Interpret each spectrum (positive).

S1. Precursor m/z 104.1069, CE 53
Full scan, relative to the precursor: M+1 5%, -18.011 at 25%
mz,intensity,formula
58.0629,3,
58.0653,16,C3H8N+ (C2H6O lost)
60.0811,26,C3H10N+ (C2H4O lost)
67.9220,3,
87.0444,6,
92.0022,3,
104.1070,100,C5H14NO+ (precursor)
Assignment: [M]+ of C5H14NO; a weak lead is Choline, C[N+](C)(C)CCO or something close to it. Elutes at 30.1 min.
Possible structures (probability): 38% Choline, C[N+](C)(C)CCO as [M]+; 3% 1-(trimethylazaniumyl)ethanolate, CC([O-])[N+](C)(C)C as [M+H]+; 59% something else

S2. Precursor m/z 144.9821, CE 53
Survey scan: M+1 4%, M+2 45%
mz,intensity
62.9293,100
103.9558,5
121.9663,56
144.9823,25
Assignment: Likely inorganic or metal-containing ion. Elutes at 29.9 min.

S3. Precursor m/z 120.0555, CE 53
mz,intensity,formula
52.0186,100,C3H2N+ (C3H4N2 lost)
57.7484,17,
71.4985,21,
77.1838,19,
79.0292,65,C4H3N2+ (C2H3N lost)
82.4288,16,
89.6223,20,
Assignment: The ion is C6H6N3+. The spectrum may be mixed. Elutes at 29.9 min.

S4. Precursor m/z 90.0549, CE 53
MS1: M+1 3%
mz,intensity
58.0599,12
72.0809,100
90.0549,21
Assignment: The ion is C3H8NO2+. A better scan would help confirm this. Much of the strong signal is not assigned to this ion. Elutes at 29.8 min.

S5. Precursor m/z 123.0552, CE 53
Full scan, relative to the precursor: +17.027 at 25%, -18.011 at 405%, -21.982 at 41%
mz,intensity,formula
80.0495,34,C5H6N+ (HNCO lost)
103.9460,13,
118.1263,13,
123.0553,100,C6H7N2O+ (precursor)
Assignment: Ion C6H7N2O+, likely [M+H]+ of C6H6N2O; structure open. Elutes at 30.0 min.
Possible structures for C6H6N2O [M+H]+ (probability): 48% Nicotinamide, NC(=O)c1cccnc1; 15% Isonicotinamide, NC(=O)c1ccncc1; 6% 4H-pyrrolo[1,2-e][1,2,5]oxadiazine, C1=NOc2cccn2C1; 31% something else

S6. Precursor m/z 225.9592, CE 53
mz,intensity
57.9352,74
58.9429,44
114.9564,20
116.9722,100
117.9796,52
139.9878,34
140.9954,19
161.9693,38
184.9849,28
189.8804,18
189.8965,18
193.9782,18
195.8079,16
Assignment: Likely inorganic or metal-containing ion. Elutes at 29.9 min.

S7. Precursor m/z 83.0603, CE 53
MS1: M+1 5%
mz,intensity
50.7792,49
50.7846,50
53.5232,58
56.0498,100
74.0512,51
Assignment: Ion C4H7N2+, likely [M+H]+ of C4H6N2; structure open. Much of the strong signal is not assigned to this ion. Elutes at 30.0 min.

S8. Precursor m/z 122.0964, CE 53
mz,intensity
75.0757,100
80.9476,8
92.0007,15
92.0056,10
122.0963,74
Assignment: Tentative composition C8H12N+. Much of the strong signal is not assigned to this ion. The spectrum may be mixed. Elutes at 30.0 min.

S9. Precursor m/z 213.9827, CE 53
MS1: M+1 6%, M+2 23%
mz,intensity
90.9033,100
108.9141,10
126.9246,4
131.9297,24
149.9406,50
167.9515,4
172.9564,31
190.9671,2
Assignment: Likely inorganic or metal-containing ion. Elutes at 29.8 min.

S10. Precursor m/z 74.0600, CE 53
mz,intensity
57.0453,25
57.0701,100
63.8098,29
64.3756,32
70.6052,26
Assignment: The ion is C3H8NO+. A better scan would help confirm this. The spectrum may be mixed. Elutes at 29.9 min.

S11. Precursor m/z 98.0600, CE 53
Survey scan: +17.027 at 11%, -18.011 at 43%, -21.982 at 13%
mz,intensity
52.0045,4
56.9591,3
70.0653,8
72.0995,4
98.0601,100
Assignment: The ion is C5H8NO+. Elutes at 30.1 min.

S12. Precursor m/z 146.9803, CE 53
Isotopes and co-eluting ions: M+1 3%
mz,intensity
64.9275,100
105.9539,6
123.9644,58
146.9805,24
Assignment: Likely inorganic or metal-containing ion. Elutes at 29.8 min.

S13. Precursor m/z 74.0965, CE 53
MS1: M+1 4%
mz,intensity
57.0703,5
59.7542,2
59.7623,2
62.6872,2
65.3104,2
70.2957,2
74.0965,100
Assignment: The ion is C4H12N+. A better scan would help confirm this. Elutes at 30.0 min.

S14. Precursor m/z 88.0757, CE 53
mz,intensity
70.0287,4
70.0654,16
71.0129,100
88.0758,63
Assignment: The ion is C4H10NO+. A better scan would help confirm this. The spectrum may be mixed. Elutes at 30.1 min.

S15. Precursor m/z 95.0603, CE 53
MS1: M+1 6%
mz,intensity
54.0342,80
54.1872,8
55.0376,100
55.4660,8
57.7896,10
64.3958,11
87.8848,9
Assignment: The ion is C5H7N2+. Much of the strong signal is not assigned to this ion. Elutes at 30.0 min.

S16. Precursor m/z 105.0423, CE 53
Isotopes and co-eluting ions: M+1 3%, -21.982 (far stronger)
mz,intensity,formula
54.2115,25,
64.0160,100,C2H3NNa+ (C2H3N lost)
69.1119,25,
Assignment: The ion is C4H6N2Na+. Another ion of the same compound would help confirm this. Elutes at 30.1 min.

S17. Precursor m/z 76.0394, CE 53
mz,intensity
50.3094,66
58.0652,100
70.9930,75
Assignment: Tentative composition C2H6NO2+. A better scan would help confirm this. Much of the strong signal is not assigned to this ion. Elutes at 29.8 min.

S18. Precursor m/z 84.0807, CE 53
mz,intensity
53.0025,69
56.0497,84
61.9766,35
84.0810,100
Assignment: Ion C5H10N+, likely [M+H]+ of C5H9N; structure open. The spectrum may be mixed. Elutes at 29.9 min.

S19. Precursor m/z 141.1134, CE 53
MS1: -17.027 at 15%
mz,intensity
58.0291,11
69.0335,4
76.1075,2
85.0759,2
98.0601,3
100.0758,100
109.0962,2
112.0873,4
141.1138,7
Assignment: Tentative composition C6H13N4+. A better scan would help confirm this. Elutes at 29.9 min.

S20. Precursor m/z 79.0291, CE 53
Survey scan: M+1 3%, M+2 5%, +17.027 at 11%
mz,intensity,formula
52.0186,100,C3H2N+ (HCN lost)
53.9911,6,
62.1919,6,
63.4092,6,
74.5092,7,
Assignment: Ion C4H3N2+, likely [M+H]+ of C4H2N2; structure open. A better scan would help confirm this. Elutes at 29.8 min.
Possible structures for C4H2N2 [M+H]+ (probability): 33% fumaronitrile, N#CC=CC#N; 67% something else

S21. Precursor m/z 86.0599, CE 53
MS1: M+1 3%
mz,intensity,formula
58.0655,35,C3H8N+ (CO lost)
62.0679,4,
69.0334,5,C4H5O+ (NH3 lost)
86.0601,100,C4H8NO+ (precursor)
Assignment: Ion C4H8NO+, likely [M+H]+ of C4H7NO; structure open. Elutes at 29.9 min.
Possible structures for C4H7NO [M+H]+ (probability): 30% Methacrylamide, C=C(C)C(N)=O; 10% 1,3-dimethylaziridin-2-one, CC1C(=O)N1C; 9% 3-aminobut-3-en-2-one, C=C(N)C(C)=O; 51% something else

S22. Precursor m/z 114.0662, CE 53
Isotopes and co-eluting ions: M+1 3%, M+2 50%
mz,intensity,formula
60.0447,2,C2H6NO+ (C2H2N2 lost)
72.0807,2,
82.0545,1,
86.0715,6,C3H8N3+ (CO lost)
104.0818,3,
114.0663,100,C4H8N3O+ (precursor)
Assignment: Ion C4H8N3O+, likely [M+H]+ of C4H7N3O; structure open. Elutes at 30.0 min.
Possible structures for C4H7N3O [M+H]+ (probability): 19% Creatinine, Cn1cc(O)nc1N; 3% 2-amino-3-methylimidazol-4-ol, Cn1c(O)cnc1N; 78% something else

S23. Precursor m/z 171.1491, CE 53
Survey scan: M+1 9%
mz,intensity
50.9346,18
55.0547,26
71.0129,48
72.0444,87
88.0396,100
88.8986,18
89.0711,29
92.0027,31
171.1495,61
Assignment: Tentative composition C9H19N2O+. Much of the strong signal is not assigned to this ion. Elutes at 29.8 min.

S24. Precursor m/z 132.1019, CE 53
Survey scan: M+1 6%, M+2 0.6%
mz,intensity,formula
69.0699,9,C5H9+ (CH5NO2 lost)
86.0965,100,C5H12N+ (CH2O2 lost)
90.0550,8,C3H8NO2+ (C3H6 lost)
Assignment: [M+H]+ of C6H13NO2; a weak lead is Leucine, CC(C)CC(N)C(=O)O or something close to it. Elutes at 29.9 min.
Possible structures for C6H13NO2 [M+H]+ (probability): 55% Leucine, CC(C)CC(N)C(=O)O; 6% Isoleucine, CCC(C)C(N)C(=O)O; 39% something else

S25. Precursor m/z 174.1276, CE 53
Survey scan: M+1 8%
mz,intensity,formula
67.8954,20,
132.0809,38,C9H10N+ (C3H6 lost)
145.0877,21,
158.0965,23,C11H12N+ (CH4 lost)
174.1276,100,C12H16N+ (precursor)
Assignment: [M+H]+ of C12H15N; a weak lead is 2,2,4-Trimethyl-1,2-dihydroquinoline, CC1=CC(C)(C)Nc2ccccc21 or something close to it. Elutes at 29.9 min.
Possible structures for C12H15N [M+H]+ (probability): 49% 2,2,4-Trimethyl-1,2-dihydroquinoline, CC1=CC(C)(C)Nc2ccccc21; 4% 1,3-dimethyl-2,3-dihydro-1-benzazepine, CC1C=Cc2ccccc2N(C)C1; 47% something else

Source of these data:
Acquired on: Thermo Q Exactive Orbitrap
Run type: pooled QC
Sample: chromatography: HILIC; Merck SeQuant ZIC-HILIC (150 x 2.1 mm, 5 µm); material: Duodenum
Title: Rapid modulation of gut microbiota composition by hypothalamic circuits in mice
